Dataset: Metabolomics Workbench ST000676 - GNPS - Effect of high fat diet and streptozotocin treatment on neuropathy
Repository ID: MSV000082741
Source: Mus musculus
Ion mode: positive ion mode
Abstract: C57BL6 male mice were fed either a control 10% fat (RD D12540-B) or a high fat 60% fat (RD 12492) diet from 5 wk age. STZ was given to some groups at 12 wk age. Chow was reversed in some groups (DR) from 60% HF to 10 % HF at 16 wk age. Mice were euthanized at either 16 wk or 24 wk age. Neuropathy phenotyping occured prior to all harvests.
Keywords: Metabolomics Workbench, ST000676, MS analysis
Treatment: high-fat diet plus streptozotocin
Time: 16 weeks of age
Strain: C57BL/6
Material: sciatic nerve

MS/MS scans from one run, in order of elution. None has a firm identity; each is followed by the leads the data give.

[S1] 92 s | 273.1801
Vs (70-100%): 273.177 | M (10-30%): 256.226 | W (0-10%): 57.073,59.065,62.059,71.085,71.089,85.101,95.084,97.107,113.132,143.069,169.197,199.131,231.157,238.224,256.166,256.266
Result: Small ions: 113.132 C8H17+, 85.101 C6H13+, 71.085 C5H11+, 62.059 C2H8NO+. Formula: undetermined. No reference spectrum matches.

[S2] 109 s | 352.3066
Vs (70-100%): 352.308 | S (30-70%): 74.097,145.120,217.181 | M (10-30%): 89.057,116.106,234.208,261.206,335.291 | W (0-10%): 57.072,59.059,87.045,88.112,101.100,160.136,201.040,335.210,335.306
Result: Small ions: 88.112 C5H14N+, 87.045 C4H7O2+, 74.097 C4H12N+. Formula: undetermined. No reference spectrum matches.

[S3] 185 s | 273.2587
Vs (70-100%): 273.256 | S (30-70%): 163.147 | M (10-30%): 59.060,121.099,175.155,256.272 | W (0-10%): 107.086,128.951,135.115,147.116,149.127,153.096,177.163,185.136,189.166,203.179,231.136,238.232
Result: Ion formula C20H33+; adduct and structure open.

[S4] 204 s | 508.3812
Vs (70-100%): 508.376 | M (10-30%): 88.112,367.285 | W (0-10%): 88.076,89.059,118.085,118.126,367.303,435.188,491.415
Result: Small ions: 88.112 C5H14N+, 88.076 C4H10NO+. Formula: undetermined. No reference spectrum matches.

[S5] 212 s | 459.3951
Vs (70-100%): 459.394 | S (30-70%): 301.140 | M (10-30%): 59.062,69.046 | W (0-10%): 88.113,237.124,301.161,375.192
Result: Small ions: 88.113 C5H14N+, 69.046 C3H5N2+. Formula: undetermined. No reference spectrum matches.

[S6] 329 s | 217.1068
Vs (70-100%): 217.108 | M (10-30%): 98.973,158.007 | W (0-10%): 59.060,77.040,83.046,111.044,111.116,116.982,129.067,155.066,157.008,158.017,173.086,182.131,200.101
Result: Ion formula probably C10H17O5+. The call may need more than this one scan.

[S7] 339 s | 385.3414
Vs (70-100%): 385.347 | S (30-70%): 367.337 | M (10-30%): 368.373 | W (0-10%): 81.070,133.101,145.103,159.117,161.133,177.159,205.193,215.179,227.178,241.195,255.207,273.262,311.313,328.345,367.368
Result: Small ions: 161.133 C12H17+, 159.117 C12H15+, 133.101 C10H13+, 81.070 C6H9+. Formula: undetermined. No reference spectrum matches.

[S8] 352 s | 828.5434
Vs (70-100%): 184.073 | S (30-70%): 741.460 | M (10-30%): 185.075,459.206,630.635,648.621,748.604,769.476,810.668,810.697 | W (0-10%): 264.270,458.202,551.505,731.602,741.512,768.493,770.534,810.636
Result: Ion formula probably C46H78NNaO8P+. The selected precursor is its M+2 isotope peak. (p = 0.69)
